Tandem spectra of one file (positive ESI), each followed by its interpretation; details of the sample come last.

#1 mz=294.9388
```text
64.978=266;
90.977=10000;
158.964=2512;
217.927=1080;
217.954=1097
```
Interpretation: Reads as inorganic or metal-containing ion. (p = 0.80). RT 471 s.

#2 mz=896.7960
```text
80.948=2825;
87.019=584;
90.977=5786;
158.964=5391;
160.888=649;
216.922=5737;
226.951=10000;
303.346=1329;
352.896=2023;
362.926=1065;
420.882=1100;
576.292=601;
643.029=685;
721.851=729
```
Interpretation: Likely salt cluster ion: C12H12O24ClNa14+. (p = 0.86). RT 456 s.

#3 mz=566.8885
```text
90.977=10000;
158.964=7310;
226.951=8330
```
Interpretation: Reads as inorganic or metal-containing ion. (p = 0.80). RT 471 s.

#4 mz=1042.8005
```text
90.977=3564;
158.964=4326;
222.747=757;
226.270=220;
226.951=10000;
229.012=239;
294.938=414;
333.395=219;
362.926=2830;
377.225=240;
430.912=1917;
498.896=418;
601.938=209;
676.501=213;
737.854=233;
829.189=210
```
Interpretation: Likely salt cluster ion: C15H11O26F6Na14+. (p = 0.90). RT 464 s.

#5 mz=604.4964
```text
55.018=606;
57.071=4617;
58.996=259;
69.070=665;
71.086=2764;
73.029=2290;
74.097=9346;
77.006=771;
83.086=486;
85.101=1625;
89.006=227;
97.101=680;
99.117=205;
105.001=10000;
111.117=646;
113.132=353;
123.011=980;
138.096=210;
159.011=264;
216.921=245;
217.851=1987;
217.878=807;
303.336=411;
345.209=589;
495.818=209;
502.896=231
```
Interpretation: Fragment formulas: 123.011 C3H7O3S+, 105.001 C3H5O2S+, 85.101 C6H13+, 73.029 C3H5O2+, 71.086 C5H11+, 57.071 C4H9+. Ion formula probably C34H70NO5S+. (p = 0.64). RT 449 s.

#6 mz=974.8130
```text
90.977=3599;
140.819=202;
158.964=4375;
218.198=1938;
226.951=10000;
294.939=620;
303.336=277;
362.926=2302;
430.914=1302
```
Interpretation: Likely salt cluster ion: C14H10O24F6Na13+. (p = 0.88). RT 452 s.

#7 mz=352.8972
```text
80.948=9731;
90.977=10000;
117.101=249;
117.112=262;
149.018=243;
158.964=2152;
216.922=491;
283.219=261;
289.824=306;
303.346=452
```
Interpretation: Reads as inorganic or metal-containing ion. (p = 0.80). RT 459 s.

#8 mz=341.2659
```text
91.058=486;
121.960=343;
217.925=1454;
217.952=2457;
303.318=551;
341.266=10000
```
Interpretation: Ion formula C18H38NaO4+; adduct and structure open. Another ion of the same compound would help confirm this. RT 452 s.

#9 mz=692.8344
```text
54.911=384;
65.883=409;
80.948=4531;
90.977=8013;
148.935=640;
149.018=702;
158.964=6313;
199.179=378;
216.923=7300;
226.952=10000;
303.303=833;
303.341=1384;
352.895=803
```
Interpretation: Reads as inorganic or metal-containing ion. (p = 0.80). RT 457 s.

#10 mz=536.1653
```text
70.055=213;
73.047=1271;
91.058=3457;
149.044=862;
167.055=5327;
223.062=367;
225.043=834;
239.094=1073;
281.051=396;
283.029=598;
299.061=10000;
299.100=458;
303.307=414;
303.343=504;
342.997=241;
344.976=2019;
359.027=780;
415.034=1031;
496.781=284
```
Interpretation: Reads as siloxane background ion. (p = 0.95). RT 471 s.

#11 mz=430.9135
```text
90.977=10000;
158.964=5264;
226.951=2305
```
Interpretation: Likely salt cluster ion: C6H6O12Na7+. (p = 0.84). RT 461 s.

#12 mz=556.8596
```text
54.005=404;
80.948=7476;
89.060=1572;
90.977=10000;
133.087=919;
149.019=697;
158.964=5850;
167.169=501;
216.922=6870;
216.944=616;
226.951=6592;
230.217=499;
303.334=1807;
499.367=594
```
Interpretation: Reads as inorganic or metal-containing ion. (p = 0.80). RT 452 s.

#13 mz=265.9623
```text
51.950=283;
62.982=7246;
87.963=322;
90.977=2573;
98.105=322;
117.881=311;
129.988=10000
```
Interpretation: Reads as inorganic or metal-containing ion. (p = 0.80). RT 476 s.

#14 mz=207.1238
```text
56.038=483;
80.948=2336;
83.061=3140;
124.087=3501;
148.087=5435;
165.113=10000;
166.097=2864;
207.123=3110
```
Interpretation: Neutral losses: C2H2O to 165.113. Assigned ions: 165.113 C8H13N4+, 148.087 C8H10N3+, 124.087 C6H10N3+, 83.061 C4H7N2+. Likely formula C10H14N4O ([M+H]+, ion C10H15N4O+). (p = 0.81). RT 458 s.

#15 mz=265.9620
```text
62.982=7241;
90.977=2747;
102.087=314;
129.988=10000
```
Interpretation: Reads as inorganic or metal-containing ion. (p = 0.80). RT 454 s.

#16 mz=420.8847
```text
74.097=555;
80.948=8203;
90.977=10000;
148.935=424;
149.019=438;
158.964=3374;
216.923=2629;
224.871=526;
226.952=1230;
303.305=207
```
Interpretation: Reads as inorganic or metal-containing ion. (p = 0.80). RT 475 s.

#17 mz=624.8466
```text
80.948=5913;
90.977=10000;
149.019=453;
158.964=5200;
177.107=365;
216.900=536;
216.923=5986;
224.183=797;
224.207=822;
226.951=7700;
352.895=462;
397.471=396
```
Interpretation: Reads as inorganic or metal-containing ion. (p = 0.80). RT 456 s.

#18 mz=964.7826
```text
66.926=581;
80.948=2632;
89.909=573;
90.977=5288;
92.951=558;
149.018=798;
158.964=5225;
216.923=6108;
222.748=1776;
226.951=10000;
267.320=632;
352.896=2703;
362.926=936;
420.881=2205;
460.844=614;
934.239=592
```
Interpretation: Likely salt cluster ion: C13H13O26ClNa15+. (p = 0.94). RT 478 s.

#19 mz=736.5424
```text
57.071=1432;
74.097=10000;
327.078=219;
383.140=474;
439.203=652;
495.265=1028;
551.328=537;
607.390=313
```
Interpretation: By mass alone: 74.097 C4H12N+. Candidate ion formulas, none certain: C46H75NO4P+ 0.12. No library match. RT 462 s.

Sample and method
Species: Escherichia coli
MS platform: Q Exactive HF
Study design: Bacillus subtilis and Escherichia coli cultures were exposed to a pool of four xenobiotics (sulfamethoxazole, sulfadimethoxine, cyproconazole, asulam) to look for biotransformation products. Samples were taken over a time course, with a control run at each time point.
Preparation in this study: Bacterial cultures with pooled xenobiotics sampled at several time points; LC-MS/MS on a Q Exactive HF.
Method: Q Exactive HF
Time: time point 3
Study: 20220524 ChemProp2 Xenobiotic Metabolism Experiment 2
